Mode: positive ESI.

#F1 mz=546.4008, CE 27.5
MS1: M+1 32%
89.0604 100
133.0862 93
291.2322 52 C19H31O2+
71.0863 40 C5H11+
165.0913 34 C10H13O2+
85.1018 30 C6H13+
247.2061 29 C17H27O+
121.0652 26 C8H9O+
177.1125 22
57.0708 18 C4H9+
66.0458 17
209.1175 17 C12H17O3+
149.1175 12 C7H17O3+
147.0808 12 C10H11O+
87.0447 11 C4H7O2+
97.0075 7
107.0710 6 C4H11O3+
403.2343 6 C20H35O8+
149.0968 5 C10H13O+
163.1123 4 C11H15O+
191.1073 4
80.9488 4
127.1490 4
216.9235 4
131.0707 3
359.2074 3
335.2594 3
87.0813 3
69.0708 3
Interpretation: Tentatively CCCCCCCCCc1ccc(OCCOCCOCCOCCOCCOCCOCCO)cc1 or a related isomer (C29H52O8, [M+NH4]+). Class: Benzene and substituted derivatives. RT = 2.4 min.
Candidates for C29H52O8 [M+NH4]+, with the chance of each: 21% CCCCCCCCCc1ccc(OCCOCCOCCOCCOCCOCCOCCO)cc1; 18% CCCCCCC(C)(C)c1ccc(OCCOCCOCCOCCOCCOCCOCCO)cc1; 61% none of these

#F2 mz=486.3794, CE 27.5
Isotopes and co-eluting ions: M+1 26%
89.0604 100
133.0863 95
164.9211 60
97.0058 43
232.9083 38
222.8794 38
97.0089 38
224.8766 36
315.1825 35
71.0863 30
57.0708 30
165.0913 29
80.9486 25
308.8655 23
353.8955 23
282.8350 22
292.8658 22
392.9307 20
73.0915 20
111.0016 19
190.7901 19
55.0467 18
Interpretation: Tentative composition C27H52NO6+. Some main peaks are unassigned, so the spectrum may be mixed. RT = 2.4 min

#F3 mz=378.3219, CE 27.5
143.1070 100 C8H15O2+ (piece *CCOC(=O)CCCCC)
164.9208 37
185.0814 31
129.0185 18
97.0063 10
89.0603 8
151.0969 7 C6H15O4+
80.9486 7
57.0707 6 C4H9+ (piece *CCCC)
97.0092 6
310.6723 5
335.2418 5
50.9593 4
58.0740 4
191.8188 4
Interpretation: [M+NH4]+ of C20H40O5, probably 2-[2-(2-octoxyethoxy)ethoxy]ethyl hexanoate, CCCCCCCCOCCOCCOCCOC(=O)CCCCC. Class: Fatty Acyls. The spectrum may be mixed. RT = 2.4 min.
Candidates for C20H40O5 [M+NH4]+, with the chance of each: 71% 2-[2-(2-octoxyethoxy)ethoxy]ethyl hexanoate, CCCCCCCCOCCOCCOCCOC(=O)CCCCC; 29% none of these

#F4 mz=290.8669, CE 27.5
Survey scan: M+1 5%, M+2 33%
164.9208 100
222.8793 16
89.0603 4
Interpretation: Reads as inorganic or metal-containing ion. RT = 2.4 min

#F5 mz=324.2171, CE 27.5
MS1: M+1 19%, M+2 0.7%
149.0236 100 C8H5O3+
97.0078 48
80.9487 46
57.0707 33 C4H9+
209.0809 15 C11H13O4+
164.9205 13
299.3544 11
302.9641 11
115.0759 10 C6H11O2+
133.8356 10
101.0604 10 C5H9O2+
238.8651 10
256.9725 10
59.0500 10 C3H7O+
146.9006 10
166.0580 9
68.0774 9
80.9506 9
Interpretation: C18H30NO4+; most likely C18H26O4 as [M+NH4]+. No structure assigned. Class: Benzene and substituted derivatives. RT = 2.4 min

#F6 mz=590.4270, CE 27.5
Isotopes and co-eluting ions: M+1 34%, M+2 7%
89.0604 100
133.0863 98
291.2323 52 C19H31O2+
71.0863 44 C5H11+
85.1019 37 C6H13+
247.2062 35 C17H27O+
165.0912 29 C10H13O2+
65.9736 26
177.1127 20
121.0653 19 C8H9O+
65.9717 15
87.0447 13 C4H7O2+
149.1177 13 C7H17O3+
209.1175 12 C12H17O3+
57.0707 12 C4H9+
97.0059 10
147.0806 9 C10H11O+
97.0091 8
164.9211 6
273.2214 6 C19H29O+
127.1489 5 C9H19+
121.1228 5
280.8385 5
131.0708 5 C6H11O3+
306.8530 5
435.7399 5
107.0707 5 C4H11O3+
69.0708 4 C5H9+
149.0961 4 C10H13O+
175.1120 4 C12H15O+
87.0810 4 C5H11O+
424.8784 4
548.8263 4
202.0509 4
93.0569 4
122.0629 4
Interpretation: Tentatively CCCCCCCCCc1ccc(OCCOCCOCCOCCOCCOCCOCCOCCO)cc1 or a related isomer (C31H56O9, [M+NH4]+). Class: Phenol ethers. RT = 2.3 min.
Candidates for C31H56O9 [M+NH4]+, with the chance of each: 42% CCCCCCCCCc1ccc(OCCOCCOCCOCCOCCOCCOCCOCCO)cc1; 7% CCCCCCC(C)(C)c1ccc(OCCOCCOCCOCCOCCOCCOCCOCCO)cc1; 3% CCC(C)CCC(CC)c1ccc(OCCOCCOCCOCCOCCOCCOCCOCCO)cc1; 48% none of these

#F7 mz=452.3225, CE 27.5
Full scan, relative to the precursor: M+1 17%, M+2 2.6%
163.1332 100 C8H19O3+ (piece *OCCOCCOCCCC)
89.0604 96 C4H9O2+
155.0706 68 C8H11O3+
145.1227 66 C8H17O2+ (piece *CCOCCOCCCC)
133.0863 46 C6H13O3+
239.1494 34 C10H23O6+
217.1076 26 C10H17O5+
317.1960 23
107.0708 17 C4H11O3+
97.0081 17
255.1598 16
157.0862 15 C8H13O3+
261.1338 12
173.0810 10 C8H13O4+
149.0237 9 C8H5O3+
149.1177 9 C7H17O3+
151.0968 8 C6H15O4+
177.1125 7 C8H17O4+
80.9486 7
101.0966 7 C6H13O+ (piece *CCOCCCC)
57.0707 7 C4H9+ (piece *CCCC)
73.0656 6 C4H9O+ (piece *OCCCC)
273.1710 6
111.0448 5 C6H7O2+
164.9210 5
195.1223 4
248.8821 4
113.0160 4
86.8662 4
82.9459 3
354.7986 3
Interpretation: [M+NH4]+ of C22H42O8, probably Bis[2-(2-butoxyethoxy)ethyl] hexandioate, CCCCOCCOCCOC(=O)CCCCC(=O)OCCOCCOCCCC. RT = 2.4 min.
Candidates for C22H42O8 [M+NH4]+, with the chance of each: 72% Bis[2-(2-butoxyethoxy)ethyl] hexandioate, CCCCOCCOCCOC(=O)CCCCC(=O)OCCOCCOCCCC; 28% none of these

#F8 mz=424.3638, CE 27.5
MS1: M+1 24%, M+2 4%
133.0863 100
89.0604 83
239.1494 67 C10H23O6+
177.1125 15
149.1176 11 C7H17O3+
151.0967 10 C6H15O4+
195.1232 8 C8H19O5+
107.0708 7 C4H11O3+
57.0708 6 C4H9+
71.0863 6 C5H11+
85.1019 5 C6H13+
Interpretation: Likely Laureth-5, CCCCCCCCCCCCOCCOCCOCCOCCOCCO or a close isomer (C22H46O6, [M+NH4]+). RT = 2.4 min.
Candidates for C22H46O6 [M+NH4]+, with the chance of each: 48% Laureth-5, CCCCCCCCCCCCOCCOCCOCCOCCOCCO; 17% CCCCCCCCCCC(C)OCCOCCOCCOCCOCCO; 9% CCCCCCCCCC(CC)OCCOCCOCCOCCOCCO; 4% CCCCCCCC(CCCC)OCCOCCOCCOCCOCCO; 22% none of these

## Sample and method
Source: Homo sapiens
Acquired on: Thermo Q Exactive Orbitrap
Time: day 6
Method: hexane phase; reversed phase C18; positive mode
Extract: hexane phase
Treatment: adipogenic differentiation cocktail
Strain: TERT-hWA
Material: Adipocyte spheroids
Data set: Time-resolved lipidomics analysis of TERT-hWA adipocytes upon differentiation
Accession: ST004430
